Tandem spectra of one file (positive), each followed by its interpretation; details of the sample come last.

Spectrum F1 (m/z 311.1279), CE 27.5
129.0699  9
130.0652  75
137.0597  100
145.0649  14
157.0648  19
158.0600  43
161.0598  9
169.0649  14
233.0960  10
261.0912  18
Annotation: Ion formula probably C19H19O4+. This spectrum alone may not be enough to confirm it.
Peak formulas, by exact mass: m/z 129.0699 C10H9+; m/z 137.0597 C8H9O2+; m/z 145.0649 C10H9O+; m/z 157.0648 C11H9O+; m/z 161.0598 C10H9O2+; m/z 169.0649 C12H9O+; m/z 233.0960 C17H13O+; m/z 261.0912 C18H13O2+

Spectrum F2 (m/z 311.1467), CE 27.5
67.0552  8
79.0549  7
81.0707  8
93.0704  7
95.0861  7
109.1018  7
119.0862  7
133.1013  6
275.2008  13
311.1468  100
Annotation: Ion formula probably C14H24NaO6+. This spectrum alone may not be enough to confirm it.
Peak formulas, by exact mass: m/z 67.0552 C5H7+; m/z 79.0549 C6H7+; m/z 81.0707 C6H9+; m/z 93.0704 C7H9+; m/z 95.0861 C7H11+; m/z 109.1018 C8H13+; m/z 119.0862 C9H11+; m/z 133.1013 C10H13+; m/z 311.1468 precursor

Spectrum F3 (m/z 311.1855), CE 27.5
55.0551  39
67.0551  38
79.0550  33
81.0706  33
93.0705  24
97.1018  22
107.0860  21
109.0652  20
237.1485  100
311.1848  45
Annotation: Ion formula probably C17H27O5+. This spectrum alone may not be enough to confirm it.
Peak formulas, by exact mass: m/z 55.0551 C4H7+; m/z 67.0551 C5H7+; m/z 79.0550 C6H7+; m/z 81.0706 C6H9+; m/z 93.0705 C7H9+; m/z 97.1018 C7H13+; m/z 107.0860 C8H11+; m/z 109.0652 C7H9O+; m/z 237.1485 C14H21O3+; m/z 311.1848 precursor

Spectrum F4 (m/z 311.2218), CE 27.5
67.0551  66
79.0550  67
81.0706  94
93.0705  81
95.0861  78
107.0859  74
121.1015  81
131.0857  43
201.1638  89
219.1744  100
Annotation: A weak lead: MG 15:3, C18H30O4, [M+H]+.
Peak formulas, by exact mass: m/z 67.0551 C5H7+; m/z 79.0550 C6H7+; m/z 81.0706 C6H9+; m/z 93.0705 C7H9+; m/z 95.0861 C7H11+; m/z 107.0859 C8H11+; m/z 121.1015 C9H13+; m/z 131.0857 C10H11+; m/z 201.1638 C15H21+; m/z 219.1744 C15H23O+

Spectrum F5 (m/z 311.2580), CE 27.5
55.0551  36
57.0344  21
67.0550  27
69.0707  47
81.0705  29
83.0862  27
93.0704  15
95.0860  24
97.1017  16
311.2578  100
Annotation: A weak lead: MG 16:1, C19H36O4, [M+H-H2O]+.
Peak formulas, by exact mass: m/z 55.0551 C4H7+; m/z 57.0344 C3H5O+; m/z 67.0550 C5H7+; m/z 69.0707 C5H9+; m/z 81.0705 C6H9+; m/z 83.0862 C6H11+; m/z 93.0704 C7H9+; m/z 95.0860 C7H11+; m/z 97.1017 C7H13+; m/z 311.2578 precursor

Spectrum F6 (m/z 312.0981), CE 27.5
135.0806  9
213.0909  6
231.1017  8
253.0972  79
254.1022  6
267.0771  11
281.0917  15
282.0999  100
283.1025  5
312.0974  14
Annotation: Ion C16H14N3O4+, likely [M+H]+ of C16H13N3O4; structure open.

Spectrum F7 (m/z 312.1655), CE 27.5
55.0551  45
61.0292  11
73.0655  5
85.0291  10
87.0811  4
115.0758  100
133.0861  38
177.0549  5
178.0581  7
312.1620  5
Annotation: Fragments with one fitting formula: 133.0861 C6H13O3+, 115.0758 C6H11O2+. Commonly read as 133.0861 (polyethylene glycol unit), though other structures fit. No formula scored well. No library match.

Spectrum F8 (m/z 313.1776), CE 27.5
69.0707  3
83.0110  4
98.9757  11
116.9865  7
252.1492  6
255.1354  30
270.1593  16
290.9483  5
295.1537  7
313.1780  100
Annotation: Ion formula probably C18H26NaO3+.
Peak formulas, by exact mass: m/z 69.0707 C5H9+; m/z 83.0110 C2H4NaO2+; m/z 252.1492 C16H21NaO+•; m/z 255.1354 C15H20NaO2+; m/z 270.1593 C16H23NaO2+•; m/z 313.1780 precursor
Structure candidates for C18H26O3 [M+Na]+, most likely first: CC1C=CC2=CCCCC2C1CCC1CC(O)CC(=O)O1, p=16%; COC(=O)C=CC1=CCC2C(C)(C)CCCC2(C)C1C=O, p=7%; CC(=O)CCC1=C2CCC3(C)C(O)CCC3C2CCC1=O, p=5%; other, p=72%

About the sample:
Source given for the study: Sagittaria trifolia
Mass spectrometer: Q Exactive
Title: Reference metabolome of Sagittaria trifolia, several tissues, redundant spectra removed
